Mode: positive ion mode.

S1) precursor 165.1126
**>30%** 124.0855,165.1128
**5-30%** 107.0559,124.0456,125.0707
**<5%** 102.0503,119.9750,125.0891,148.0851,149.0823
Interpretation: Ion formula probably C8H13N4+. A better scan would help confirm this. RT = 9.6 min

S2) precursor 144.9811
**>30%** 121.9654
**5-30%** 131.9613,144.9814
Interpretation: Likely inorganic or metal-containing ion. Estimated probability 0.80. RT = 9.7 min

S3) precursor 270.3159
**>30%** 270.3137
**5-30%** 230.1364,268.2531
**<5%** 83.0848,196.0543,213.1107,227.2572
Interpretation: Ion formula probably C18H40N+. RT = 9.4 min

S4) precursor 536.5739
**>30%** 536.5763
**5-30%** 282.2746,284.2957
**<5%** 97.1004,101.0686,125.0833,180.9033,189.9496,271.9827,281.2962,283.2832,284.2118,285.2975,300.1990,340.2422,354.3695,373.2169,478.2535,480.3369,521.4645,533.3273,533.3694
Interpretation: Ion formula C36H74NO+; adduct and structure open. A better scan would help confirm this. RT = 9.4 min

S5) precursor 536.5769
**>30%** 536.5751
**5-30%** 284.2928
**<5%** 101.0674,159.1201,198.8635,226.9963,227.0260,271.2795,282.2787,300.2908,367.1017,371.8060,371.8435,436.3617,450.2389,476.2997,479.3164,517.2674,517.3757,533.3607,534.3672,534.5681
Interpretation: Ion formula probably C36H74NO+. RT = 9.4 min

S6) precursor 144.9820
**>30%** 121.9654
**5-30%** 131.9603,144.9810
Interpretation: Likely inorganic or metal-containing ion. Estimated probability 0.80. RT = 9.8 min

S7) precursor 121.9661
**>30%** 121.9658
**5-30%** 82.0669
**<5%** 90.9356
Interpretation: Likely inorganic or metal-containing ion. A better scan would help confirm this. Estimated probability 0.55. RT = 9.6 min

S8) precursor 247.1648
**>30%** 124.0857 [C6H10N3+]
**5-30%** 148.0855,162.1016 [C9H12N3+ loss of C3H7N3],176.1397,189.0985,206.1429,231.1328,247.1635 [C12H19N6+ precursor]
**<5%** 83.0603 [C4H7N2+]
Interpretation: Ion formula probably C12H19N6+. A better scan would help confirm this. Estimated probability 0.84. RT = 9.8 min

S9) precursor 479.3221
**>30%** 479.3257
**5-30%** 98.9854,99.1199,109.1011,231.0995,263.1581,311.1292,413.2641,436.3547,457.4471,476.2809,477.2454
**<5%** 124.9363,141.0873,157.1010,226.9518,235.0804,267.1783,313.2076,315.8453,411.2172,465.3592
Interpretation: Ion formula probably C28H44N2NaO3+. This ion alone may not settle the call. RT = 9.6 min

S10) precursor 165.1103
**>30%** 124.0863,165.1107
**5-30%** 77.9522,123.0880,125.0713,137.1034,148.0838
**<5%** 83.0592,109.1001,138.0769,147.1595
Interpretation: No formula scored well. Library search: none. RT = 9.5 min

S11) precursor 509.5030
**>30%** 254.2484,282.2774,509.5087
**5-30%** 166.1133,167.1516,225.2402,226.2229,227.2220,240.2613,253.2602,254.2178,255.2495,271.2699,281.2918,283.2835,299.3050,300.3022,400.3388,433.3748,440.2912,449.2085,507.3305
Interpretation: Formula candidates: C32H65N2O2+, score 0.18. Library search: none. RT = 9.7 min

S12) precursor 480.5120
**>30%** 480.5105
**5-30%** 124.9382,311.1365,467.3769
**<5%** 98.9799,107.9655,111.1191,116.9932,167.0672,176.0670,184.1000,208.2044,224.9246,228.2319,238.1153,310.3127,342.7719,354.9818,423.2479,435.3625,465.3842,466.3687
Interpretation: Ion formula probably C32H66NO+. A better scan would help confirm this. RT = 9.4 min

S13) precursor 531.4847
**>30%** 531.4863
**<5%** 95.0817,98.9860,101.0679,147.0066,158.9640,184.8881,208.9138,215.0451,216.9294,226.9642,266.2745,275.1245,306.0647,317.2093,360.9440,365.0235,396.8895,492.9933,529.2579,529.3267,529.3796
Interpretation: Ion formula probably C32H64N2NaO2+. This ion alone may not settle the call. RT = 9.7 min

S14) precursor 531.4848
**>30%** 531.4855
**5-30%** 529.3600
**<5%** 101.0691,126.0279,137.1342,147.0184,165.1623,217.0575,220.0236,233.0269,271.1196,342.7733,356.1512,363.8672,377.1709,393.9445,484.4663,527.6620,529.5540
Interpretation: Ion formula C32H64N2NaO2+; adduct and structure open. This ion alone may not settle the call. RT = 9.7 min

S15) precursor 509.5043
**>30%** 254.2495,255.2544,271.2787,281.2961 [C18H37N2+],282.2769 [C18H36NO+],509.5028 [C32H65N2O2+ precursor]
**5-30%** 147.0149,161.0135,227.0419,250.1418,253.2614,283.2226,283.2812,299.3085,310.3124,385.0499,443.8806,479.8115,495.3904,506.4857,507.3025,507.3399
Interpretation: Ion formula probably C32H65N2O2+. A better scan would help confirm this. Estimated probability 0.80. RT = 9.7 min

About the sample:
Organism or sample type: Homo sapiens
Mass spectrometer: maXis
Preparation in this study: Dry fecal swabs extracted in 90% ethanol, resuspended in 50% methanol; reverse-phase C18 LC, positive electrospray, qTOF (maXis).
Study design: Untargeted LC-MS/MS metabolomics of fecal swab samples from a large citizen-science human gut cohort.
Material: feces
Clinical group: unhealthy (not otherwise specified)
Extract: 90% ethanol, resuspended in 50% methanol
Study: AmericanGut3K dataset
Tags: Fecal
Repository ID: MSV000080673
